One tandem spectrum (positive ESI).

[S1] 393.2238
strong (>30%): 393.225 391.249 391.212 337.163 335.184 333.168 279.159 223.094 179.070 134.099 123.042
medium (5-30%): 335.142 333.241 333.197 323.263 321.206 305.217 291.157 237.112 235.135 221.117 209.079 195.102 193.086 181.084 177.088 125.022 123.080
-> Mass differences fit C4H8 to 337.163. Candidate ion formulas, none certain: C17H33N2O8+, score 0.19. Observed at 586 s.

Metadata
Sample origin: Ceratotherium simum simum
Instrument: maXis
Study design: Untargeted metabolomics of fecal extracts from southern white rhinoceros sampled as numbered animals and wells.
Material: feces
Method: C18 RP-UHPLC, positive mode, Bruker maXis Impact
Extract: methanol
Dataset: SD Zoo - TheWilds - Maxis
Keywords: Rhino, fecal
